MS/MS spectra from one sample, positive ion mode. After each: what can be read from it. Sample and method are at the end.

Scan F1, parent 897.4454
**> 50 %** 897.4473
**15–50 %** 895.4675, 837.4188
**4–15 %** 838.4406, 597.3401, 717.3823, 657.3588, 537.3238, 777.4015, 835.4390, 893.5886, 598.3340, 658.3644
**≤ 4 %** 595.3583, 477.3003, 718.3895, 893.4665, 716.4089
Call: Best ion formula, uncertain: C43H70NaO18+. A better scan would help confirm this. RT 6.5 min.

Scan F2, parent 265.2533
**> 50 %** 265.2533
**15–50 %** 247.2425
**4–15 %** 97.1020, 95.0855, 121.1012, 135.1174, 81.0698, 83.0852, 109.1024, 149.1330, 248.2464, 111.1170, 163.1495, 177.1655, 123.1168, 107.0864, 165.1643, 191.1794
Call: Ion formula C18H33O+; adduct and structure open. RT 6.4 min.
Annotated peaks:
  81.0698 C6H9+
  83.0852 C6H11+
  95.0855 C7H11+
  97.1020 C7H13+
  107.0864 C8H11+
  111.1170 C8H15+
  121.1012 C9H13+
  123.1168 C9H15+
  135.1174 C10H15+
  149.1330 C11H17+
  165.1643 C12H21+
  191.1794 C14H23+ loss of C4H10O
  247.2425 C18H31+ loss of H2O
  265.2533 C18H33O+ (precursor)

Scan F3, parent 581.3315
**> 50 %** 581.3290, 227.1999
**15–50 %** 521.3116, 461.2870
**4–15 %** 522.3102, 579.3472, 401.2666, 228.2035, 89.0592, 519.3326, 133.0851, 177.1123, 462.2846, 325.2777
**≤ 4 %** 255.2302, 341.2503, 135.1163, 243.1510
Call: Best ion formula, uncertain: C29H50NaO10+. A better scan would help confirm this. RT 6.7 min.

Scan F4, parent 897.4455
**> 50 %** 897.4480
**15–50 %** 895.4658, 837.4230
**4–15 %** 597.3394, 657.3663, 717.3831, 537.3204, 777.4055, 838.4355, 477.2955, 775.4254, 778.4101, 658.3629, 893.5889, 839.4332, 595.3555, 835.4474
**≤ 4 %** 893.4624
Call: Best ion formula, uncertain: C43H70NaO18+. A better scan would help confirm this. RT 6.5 min.

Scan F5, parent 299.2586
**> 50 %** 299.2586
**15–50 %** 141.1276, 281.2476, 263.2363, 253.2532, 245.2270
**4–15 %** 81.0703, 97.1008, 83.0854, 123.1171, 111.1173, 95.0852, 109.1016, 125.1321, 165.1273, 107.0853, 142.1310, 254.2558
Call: Ion C18H35O3+, likely [M+H]+ of C18H34O3; structure open. RT 6.6 min.
Annotated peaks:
  81.0703 C6H9+
  83.0854 C6H11+
  95.0852 C7H11+
  97.1008 C7H13+
  107.0853 C8H11+
  109.1016 C8H13+
  111.1173 C8H15+
  123.1171 C9H15+
  125.1321 C9H17+
  141.1276 C9H17O+
  245.2270 C18H29+ loss of 3 H2O
  253.2532 C17H33O+ loss of CH2O2
  281.2476 C18H33O2+ loss of H2O
  299.2586 C18H35O3+ (precursor)
Possible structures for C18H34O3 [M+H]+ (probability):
  10-Oxooctadecanoic acid, CCCCCCCCC(=O)CCCCCCCCC(=O)O: 0.26
  FA 18:1+1O, CCCCCCCCC1OC1CCCCCCCC(=O)O: 0.05
  not listed: 0.69

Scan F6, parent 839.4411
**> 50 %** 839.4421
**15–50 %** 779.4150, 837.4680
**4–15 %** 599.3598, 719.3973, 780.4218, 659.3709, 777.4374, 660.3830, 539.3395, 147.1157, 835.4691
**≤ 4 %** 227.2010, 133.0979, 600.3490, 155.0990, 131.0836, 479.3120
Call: Best ion formula, uncertain: C41H68NaO16+. A better scan would help confirm this. RT 6.7 min.

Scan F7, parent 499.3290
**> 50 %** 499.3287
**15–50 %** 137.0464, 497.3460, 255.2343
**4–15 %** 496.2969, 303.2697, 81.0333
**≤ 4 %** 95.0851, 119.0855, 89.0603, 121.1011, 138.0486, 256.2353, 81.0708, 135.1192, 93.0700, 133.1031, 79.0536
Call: By mass alone: 137.0464 C5H5N4O+, 121.1011 C9H13+, 119.0855 C9H11+, 93.0700 C7H9+, 89.0603 C4H9O2+, 81.0333 C5H5O+. RT 6.7 min.

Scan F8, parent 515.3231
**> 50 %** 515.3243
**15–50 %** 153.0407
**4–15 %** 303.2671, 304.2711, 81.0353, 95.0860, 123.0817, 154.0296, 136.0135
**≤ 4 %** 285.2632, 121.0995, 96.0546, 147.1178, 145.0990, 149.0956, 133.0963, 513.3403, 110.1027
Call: Best ion formula, uncertain: C28H43N4O5+. RT 6.6 min.
Annotated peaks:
  95.0860 C7H11+
  147.1178 C11H15+
  149.0956 C10H13O+
  153.0407 C5H5N4O2+
  303.2671 C19H33N3+•
  515.3243 C28H43N4O5+ (precursor)

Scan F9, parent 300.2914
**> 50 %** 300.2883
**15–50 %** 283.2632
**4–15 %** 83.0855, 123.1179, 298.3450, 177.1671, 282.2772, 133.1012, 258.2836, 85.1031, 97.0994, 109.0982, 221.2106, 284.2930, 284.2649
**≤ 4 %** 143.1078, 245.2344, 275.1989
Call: By mass alone: 83.0855 C6H11+. RT 6.7 min.

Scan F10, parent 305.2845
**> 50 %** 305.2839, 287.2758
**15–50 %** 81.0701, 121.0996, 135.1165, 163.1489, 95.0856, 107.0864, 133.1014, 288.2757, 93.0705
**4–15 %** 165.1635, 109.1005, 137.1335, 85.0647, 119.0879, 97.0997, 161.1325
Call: Ion formula C21H37O+; adduct and structure open. RT 6.6 min.
Annotated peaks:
  81.0701 C6H9+
  85.0647 C5H9O+
  93.0705 C7H9+
  95.0856 C7H11+
  107.0864 C8H11+
  109.1005 C8H13+
  133.1014 C10H13+
  135.1165 C10H15+
  137.1335 C10H17+
  161.1325 C12H17+
  163.1489 C12H19+
  165.1635 C12H21+
  305.2839 C21H37O+ (precursor)

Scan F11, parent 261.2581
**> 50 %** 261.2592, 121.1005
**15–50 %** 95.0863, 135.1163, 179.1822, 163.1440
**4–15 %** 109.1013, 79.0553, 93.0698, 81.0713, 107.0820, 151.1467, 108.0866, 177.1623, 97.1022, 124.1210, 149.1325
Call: Ion formula C19H33+; adduct and structure open. A better scan would help confirm this. RT 6.5 min.
Annotated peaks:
  79.0553 C6H7+
  93.0698 C7H9+
  95.0863 C7H11+
  97.1022 C7H13+
  109.1013 C8H13+
  121.1005 C9H13+
  135.1163 C10H15+
  149.1325 C11H17+
  261.2592 C19H33+ (precursor)

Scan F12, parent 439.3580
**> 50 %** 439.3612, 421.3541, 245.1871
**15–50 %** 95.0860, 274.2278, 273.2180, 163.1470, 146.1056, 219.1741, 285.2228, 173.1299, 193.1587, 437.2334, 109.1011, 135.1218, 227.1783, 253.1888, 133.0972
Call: By mass alone: 133.0972 C5H13N2O2+, 109.1011 C8H13+, 95.0860 C7H11+. RT 6.7 min.

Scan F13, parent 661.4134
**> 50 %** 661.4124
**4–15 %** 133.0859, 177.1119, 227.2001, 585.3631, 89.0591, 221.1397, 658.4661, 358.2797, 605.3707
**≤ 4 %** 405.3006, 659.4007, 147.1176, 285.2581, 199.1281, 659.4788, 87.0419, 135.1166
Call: [M+Na]+ of C32H62O12; probably CCCCCCCCCCCC(=O)OCCOCCOCCOCCOCCOCCOCCOCCOCCOC(C)=O or a near isomer. Likely class: Fatty Acyls. Another ion of the same compound would help confirm this. RT 6.7 min.
Annotated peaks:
  89.0591 C4H9O2+
  133.0859 C6H13O3+
  135.1166 C10H15+
  147.1176 C11H15+
  177.1119 C8H17O4+
  221.1397 C10H21O5+
  227.2001 C14H27O2+
  285.2581 C21H33+
  661.4124 C32H62NaO12+ (precursor)

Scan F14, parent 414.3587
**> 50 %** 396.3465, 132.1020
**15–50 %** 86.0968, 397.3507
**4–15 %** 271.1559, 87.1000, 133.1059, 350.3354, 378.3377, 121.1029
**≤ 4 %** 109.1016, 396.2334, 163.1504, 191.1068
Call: Ion formula C24H48NO4+; adduct and structure open. Likely class: Carboxylic acids and derivatives. RT 6.5 min.
Annotated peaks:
  86.0968 C5H12N+
  132.1020 C6H14NO2+
  378.3377 C24H44NO2+ loss of 2 H2O

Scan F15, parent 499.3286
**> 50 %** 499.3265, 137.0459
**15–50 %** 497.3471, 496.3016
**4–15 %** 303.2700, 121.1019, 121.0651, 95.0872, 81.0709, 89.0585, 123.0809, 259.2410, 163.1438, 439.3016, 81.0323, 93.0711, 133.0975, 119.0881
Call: By mass alone: 137.0459 C5H5N4O+, 133.0975 C5H13N2O2+, 123.0809 C8H11O+, 121.1019 C9H13+, 121.0651 C8H9O+. RT 6.7 min.

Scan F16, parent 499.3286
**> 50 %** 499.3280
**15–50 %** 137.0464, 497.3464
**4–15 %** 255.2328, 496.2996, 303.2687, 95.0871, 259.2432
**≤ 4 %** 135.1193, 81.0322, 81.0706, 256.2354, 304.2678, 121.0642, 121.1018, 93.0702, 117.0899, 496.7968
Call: By mass alone: 137.0464 C5H5N4O+, 121.1018 C9H13+, 93.0702 C7H9+. RT 6.7 min.

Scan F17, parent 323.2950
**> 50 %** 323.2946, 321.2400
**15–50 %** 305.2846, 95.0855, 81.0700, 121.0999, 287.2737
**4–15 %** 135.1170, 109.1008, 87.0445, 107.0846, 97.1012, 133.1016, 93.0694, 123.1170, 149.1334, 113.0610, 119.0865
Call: Ion formula C21H39O2+; adduct and structure open. A better scan would help confirm this. RT 6.6 min.
Annotated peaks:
  81.0700 C6H9+
  87.0445 C4H7O2+
  93.0694 C7H9+
  95.0855 C7H11+
  97.1012 C7H13+
  109.1008 C8H13+
  119.0865 C9H11+
  123.1170 C9H15+
  133.1016 C10H13+
  135.1170 C10H15+
  149.1334 C11H17+
  287.2737 C21H35+ loss of 2 H2O
  305.2846 C21H37O+ loss of H2O
  323.2946 C21H39O2+ (precursor)

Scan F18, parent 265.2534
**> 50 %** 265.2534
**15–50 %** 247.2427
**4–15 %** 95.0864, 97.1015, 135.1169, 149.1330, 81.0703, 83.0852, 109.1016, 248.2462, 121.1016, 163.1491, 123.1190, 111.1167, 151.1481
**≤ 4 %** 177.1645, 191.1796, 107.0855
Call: Ion formula C18H33O+; adduct and structure open. Likely class: Fatty Acyls. RT 6.4 min.
Annotated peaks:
  81.0703 C6H9+
  83.0852 C6H11+
  95.0864 C7H11+
  97.1015 C7H13+
  107.0855 C8H11+
  109.1016 C8H13+
  111.1167 C8H15+
  121.1016 C9H13+
  135.1169 C10H15+
  149.1330 C11H17+
  151.1481 C11H19+
  163.1491 C12H19+
  177.1645 C13H21+ loss of C5H12O
  191.1796 C14H23+ loss of C4H10O
  247.2427 C18H31+ loss of H2O
  265.2534 C18H33O+ (precursor)

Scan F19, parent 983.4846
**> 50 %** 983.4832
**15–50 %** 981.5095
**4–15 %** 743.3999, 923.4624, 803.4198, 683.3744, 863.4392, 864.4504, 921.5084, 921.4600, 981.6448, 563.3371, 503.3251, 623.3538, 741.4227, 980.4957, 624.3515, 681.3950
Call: Best ion formula, uncertain: C47H76NaO20+. A better scan would help confirm this. RT 6.5 min.

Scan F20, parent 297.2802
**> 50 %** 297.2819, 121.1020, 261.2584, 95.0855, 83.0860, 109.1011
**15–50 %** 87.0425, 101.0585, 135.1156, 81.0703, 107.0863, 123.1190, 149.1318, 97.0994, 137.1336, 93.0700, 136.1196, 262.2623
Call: Mass differences fit 2 H2O to 261.2584. By mass alone: 109.1011 C8H13+, 95.0855 C7H11+, 93.0700 C7H9+, 83.0860 C6H11+, 81.0703 C6H9+. RT 6.5 min.

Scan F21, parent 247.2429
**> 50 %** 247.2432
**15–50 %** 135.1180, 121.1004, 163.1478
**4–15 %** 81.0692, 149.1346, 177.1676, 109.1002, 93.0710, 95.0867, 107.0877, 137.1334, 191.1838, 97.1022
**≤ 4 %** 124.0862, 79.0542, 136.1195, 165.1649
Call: Best ion formula, uncertain: C18H31+. A better scan would help confirm this. RT 6.4 min.
Annotated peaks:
  79.0542 C6H7+
  81.0692 C6H9+
  93.0710 C7H9+
  97.1022 C7H13+
  121.1004 C9H13+
  135.1180 C10H15+
  137.1334 C10H17+
  163.1478 C12H19+ loss of C6H12
  165.1649 C12H21+ loss of C6H10
  247.2432 C18H31+ (precursor)

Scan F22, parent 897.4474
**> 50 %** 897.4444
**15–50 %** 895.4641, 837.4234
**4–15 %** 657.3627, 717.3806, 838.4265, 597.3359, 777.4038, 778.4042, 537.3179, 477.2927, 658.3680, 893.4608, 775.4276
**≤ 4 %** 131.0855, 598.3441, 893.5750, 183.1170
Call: Best ion formula, uncertain: C43H70NaO18+. A better scan would help confirm this. RT 6.5 min.

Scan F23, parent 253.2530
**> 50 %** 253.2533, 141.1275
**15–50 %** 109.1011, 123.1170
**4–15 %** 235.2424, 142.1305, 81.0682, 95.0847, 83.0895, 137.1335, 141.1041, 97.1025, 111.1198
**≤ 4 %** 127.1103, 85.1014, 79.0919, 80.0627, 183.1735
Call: Ion C17H33O+, likely [M+H]+ of C17H32O; structure open. RT 6.6 min.
Annotated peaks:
  85.1014 C6H13+
  109.1011 C8H13+
  123.1170 C9H15+
  137.1335 C10H17+
  141.1275 C9H17O+
  235.2424 C17H31+ loss of H2O
  253.2533 C17H33O+ (precursor)

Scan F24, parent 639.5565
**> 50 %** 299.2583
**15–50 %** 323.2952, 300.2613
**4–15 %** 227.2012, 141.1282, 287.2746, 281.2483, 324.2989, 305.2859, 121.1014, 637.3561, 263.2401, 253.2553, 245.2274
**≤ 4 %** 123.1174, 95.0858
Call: Best ion formula, uncertain: C39H75O6+. RT 6.6 min.
Annotated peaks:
  121.1014 C9H13+
  141.1282 C9H17O+
  227.2012 C14H27O2+
  245.2274 C18H29+
  281.2483 C18H33O2+
  287.2746 C21H35+
  299.2583 C18H35O3+
  323.2952 C21H39O2+

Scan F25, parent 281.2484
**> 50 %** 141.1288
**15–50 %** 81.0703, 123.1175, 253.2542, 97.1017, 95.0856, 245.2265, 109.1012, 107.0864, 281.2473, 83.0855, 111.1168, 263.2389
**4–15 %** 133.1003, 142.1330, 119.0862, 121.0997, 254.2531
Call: Ion formula C18H33O2+; adduct and structure open. RT 6.6 min.
Annotated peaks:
  81.0703 C6H9+
  83.0855 C6H11+
  95.0856 C7H11+
  97.1017 C7H13+
  107.0864 C8H11+
  109.1012 C8H13+
  111.1168 C8H15+
  119.0862 C9H11+
  123.1175 C9H15+
  245.2265 C18H29+ loss of 2 H2O
  281.2473 C18H33O2+ (precursor)

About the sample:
Organism or sample type: Homo sapiens
MS platform: maXis impact HD
Material: stool (fecal swab)
Method: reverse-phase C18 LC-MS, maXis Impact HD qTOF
Extract: 90% ethanol-water
Data set: American Gut Phase 1 - Metabolomics
